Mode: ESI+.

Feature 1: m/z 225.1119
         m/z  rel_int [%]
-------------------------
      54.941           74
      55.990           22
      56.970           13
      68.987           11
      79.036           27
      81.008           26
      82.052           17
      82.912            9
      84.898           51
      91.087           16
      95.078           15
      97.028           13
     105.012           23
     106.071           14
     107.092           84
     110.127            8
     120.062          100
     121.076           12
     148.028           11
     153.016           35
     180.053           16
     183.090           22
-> Composition C12H17O4+; not identified further. This scan alone may not settle the call. Some main peaks are unassigned, so the spectrum may be mixed. tR 21.5 min.

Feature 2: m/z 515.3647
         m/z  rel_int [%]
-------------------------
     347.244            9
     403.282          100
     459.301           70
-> Composition C32H52O3P+; not identified further. This scan alone may not settle the call. Some main peaks are unassigned, so the spectrum may be mixed. tR 21.5 min.

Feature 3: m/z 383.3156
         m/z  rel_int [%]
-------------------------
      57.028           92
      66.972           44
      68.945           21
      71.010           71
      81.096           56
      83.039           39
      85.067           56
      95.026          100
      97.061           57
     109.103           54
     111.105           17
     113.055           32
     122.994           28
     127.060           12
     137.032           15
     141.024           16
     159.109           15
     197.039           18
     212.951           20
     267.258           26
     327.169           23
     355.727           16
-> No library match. Formula: undetermined. tR 21.5 min.

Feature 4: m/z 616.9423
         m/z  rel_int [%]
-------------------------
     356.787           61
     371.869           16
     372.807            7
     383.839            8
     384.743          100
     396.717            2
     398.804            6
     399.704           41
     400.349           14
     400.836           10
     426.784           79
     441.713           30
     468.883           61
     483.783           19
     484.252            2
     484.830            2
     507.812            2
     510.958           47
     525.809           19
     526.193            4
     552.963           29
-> Reads as inorganic or metal-containing ion. tR 21.5 min.

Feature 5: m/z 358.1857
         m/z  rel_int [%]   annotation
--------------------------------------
      56.996            9     C2HO2+
      69.028            4
      71.088            5
      81.047            4
      83.006            3
      85.066            4
      95.119            5
      99.008          100    C4H3O3+
     100.042           36
     109.128            3
     121.060            2
     123.085            5
     145.029            2
     163.021            2
     177.190            5
     191.065            3
     201.087            3
     247.174            3
     269.074            7
     270.084           13
     303.114           14
     341.165           11
-> Ion formula probably C17H28NO7+. tR 21.5 min.

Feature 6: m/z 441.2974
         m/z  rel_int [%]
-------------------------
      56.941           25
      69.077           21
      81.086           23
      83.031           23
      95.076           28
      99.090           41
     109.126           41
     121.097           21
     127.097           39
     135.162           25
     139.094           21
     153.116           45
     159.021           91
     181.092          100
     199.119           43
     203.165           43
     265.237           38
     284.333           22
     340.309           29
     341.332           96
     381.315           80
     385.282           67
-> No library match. Formula: undetermined. tR 21.5 min.

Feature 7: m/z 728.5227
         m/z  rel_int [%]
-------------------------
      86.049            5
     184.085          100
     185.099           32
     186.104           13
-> A weak lead: PC 32:3, C40H74NO8P, [M+H]+. tR 21.5 min.

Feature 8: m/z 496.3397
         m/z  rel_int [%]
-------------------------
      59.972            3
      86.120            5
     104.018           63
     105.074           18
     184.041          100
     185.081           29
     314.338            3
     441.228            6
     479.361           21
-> Ion formula probably C24H51NO7P+. This scan alone may not settle the call. tR 21.5 min.

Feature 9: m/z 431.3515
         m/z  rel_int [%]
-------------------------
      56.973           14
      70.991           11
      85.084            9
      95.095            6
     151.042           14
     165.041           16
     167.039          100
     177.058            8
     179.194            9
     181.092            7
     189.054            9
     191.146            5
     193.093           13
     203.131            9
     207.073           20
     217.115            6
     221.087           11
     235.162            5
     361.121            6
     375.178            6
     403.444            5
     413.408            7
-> Composition C28H47O3+; not identified further. This scan alone may not settle the call. Some main peaks are unassigned, so the spectrum may be mixed. tR 21.5 min.

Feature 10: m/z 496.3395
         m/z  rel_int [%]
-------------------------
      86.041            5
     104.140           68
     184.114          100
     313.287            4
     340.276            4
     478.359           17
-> Composition C24H51NO7P+; not identified further. This scan alone may not settle the call. Some main peaks are unassigned, so the spectrum may be mixed. tR 21.5 min.

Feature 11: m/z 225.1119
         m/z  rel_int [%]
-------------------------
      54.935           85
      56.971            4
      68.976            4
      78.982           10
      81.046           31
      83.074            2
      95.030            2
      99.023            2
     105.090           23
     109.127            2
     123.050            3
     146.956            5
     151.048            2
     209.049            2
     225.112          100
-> Composition C12H17O4+; not identified further. This scan alone may not settle the call. Some main peaks are unassigned, so the spectrum may be mixed. tR 21.5 min.

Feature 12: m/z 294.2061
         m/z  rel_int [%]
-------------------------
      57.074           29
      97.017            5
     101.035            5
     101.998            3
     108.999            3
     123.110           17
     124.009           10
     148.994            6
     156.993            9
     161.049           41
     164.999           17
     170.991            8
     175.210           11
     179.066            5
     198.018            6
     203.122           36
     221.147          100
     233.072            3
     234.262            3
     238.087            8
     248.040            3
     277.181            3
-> Ion formula probably C17H28NO3+. This scan alone may not settle the call. Some main peaks are unassigned, so the spectrum may be mixed. tR 21.5 min.

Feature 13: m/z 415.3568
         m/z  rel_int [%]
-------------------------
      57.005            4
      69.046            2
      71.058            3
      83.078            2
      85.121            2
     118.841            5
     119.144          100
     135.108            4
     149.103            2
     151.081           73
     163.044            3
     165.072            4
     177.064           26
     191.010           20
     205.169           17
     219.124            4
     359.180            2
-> Composition C28H47O2+; not identified further. This scan alone may not settle the call. Some main peaks are unassigned, so the spectrum may be mixed. tR 21.5 min.

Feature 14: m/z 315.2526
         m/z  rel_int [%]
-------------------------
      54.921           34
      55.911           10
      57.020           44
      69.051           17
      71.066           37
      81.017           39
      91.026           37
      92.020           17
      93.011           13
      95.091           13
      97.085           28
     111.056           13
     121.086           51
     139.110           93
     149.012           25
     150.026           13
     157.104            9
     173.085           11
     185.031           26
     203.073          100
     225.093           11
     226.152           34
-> Composition C18H35O4+; not identified further. This scan alone may not settle the call. Some main peaks are unassigned, so the spectrum may be mixed. tR 21.5 min.

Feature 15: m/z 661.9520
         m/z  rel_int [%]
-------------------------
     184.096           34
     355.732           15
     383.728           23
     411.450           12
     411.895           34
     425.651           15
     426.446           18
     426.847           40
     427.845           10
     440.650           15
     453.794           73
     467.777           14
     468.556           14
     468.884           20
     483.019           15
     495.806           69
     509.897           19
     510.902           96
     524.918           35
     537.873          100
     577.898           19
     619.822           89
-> Reads as inorganic or metal-containing ion. tR 21.5 min.

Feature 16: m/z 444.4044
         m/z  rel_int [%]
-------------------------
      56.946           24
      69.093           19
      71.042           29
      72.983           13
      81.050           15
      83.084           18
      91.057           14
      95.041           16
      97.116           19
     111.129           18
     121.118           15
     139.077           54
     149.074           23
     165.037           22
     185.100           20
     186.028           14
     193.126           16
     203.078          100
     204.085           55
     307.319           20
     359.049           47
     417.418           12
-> Composition C26H54NO4+; not identified further. This scan alone may not settle the call. Some main peaks are unassigned, so the spectrum may be mixed. tR 21.5 min.

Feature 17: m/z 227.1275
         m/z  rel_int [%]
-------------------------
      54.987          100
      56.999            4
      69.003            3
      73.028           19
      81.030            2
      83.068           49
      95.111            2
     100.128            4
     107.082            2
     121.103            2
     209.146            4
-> Composition C12H19O4+; not identified further. This scan alone may not settle the call. Some main peaks are unassigned, so the spectrum may be mixed. tR 21.5 min.

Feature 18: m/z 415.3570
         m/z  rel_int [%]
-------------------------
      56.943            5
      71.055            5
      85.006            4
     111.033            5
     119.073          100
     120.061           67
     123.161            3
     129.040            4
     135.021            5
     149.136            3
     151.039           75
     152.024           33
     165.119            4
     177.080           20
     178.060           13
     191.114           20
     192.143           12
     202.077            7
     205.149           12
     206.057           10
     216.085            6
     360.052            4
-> Composition C28H47O2+; not identified further. This scan alone may not settle the call. Some main peaks are unassigned, so the spectrum may be mixed. tR 21.5 min.

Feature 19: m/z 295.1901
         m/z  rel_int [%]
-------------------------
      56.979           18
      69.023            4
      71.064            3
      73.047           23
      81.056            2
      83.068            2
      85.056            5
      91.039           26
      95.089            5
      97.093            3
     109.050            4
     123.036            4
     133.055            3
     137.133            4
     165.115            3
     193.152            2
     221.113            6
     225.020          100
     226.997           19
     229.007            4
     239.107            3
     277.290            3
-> Ion formula probably C17H27O4+. Some main peaks are unassigned, so the spectrum may be mixed. tR 21.5 min.

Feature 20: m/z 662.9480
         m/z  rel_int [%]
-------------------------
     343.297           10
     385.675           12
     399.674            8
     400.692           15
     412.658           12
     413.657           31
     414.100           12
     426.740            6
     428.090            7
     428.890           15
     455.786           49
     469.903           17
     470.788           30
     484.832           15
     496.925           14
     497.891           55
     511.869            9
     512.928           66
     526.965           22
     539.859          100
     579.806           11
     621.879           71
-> Reads as inorganic or metal-containing ion. tR 21.5 min.

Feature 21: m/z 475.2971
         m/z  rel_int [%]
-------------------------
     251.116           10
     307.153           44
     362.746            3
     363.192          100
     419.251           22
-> Composition C28H44O4P+; not identified further. This scan alone may not settle the call. Some main peaks are unassigned, so the spectrum may be mixed. tR 21.5 min.

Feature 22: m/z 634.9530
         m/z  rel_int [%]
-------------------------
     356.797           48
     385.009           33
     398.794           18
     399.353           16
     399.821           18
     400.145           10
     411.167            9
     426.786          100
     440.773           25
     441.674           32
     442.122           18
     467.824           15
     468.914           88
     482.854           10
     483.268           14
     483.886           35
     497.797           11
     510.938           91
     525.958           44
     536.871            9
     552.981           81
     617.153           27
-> Reads as inorganic or metal-containing ion. tR 21.5 min.

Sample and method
Organism or sample type: Homo sapiens
MS platform: Orbitrap Eclipse
Preparation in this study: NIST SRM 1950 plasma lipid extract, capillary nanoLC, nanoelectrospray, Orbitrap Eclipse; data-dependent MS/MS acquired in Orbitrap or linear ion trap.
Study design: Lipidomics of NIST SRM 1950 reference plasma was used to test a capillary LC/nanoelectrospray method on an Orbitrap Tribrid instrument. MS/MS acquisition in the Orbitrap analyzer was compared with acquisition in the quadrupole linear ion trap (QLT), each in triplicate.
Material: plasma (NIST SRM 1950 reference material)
Method: MS/MS in quadrupole linear ion trap
Title: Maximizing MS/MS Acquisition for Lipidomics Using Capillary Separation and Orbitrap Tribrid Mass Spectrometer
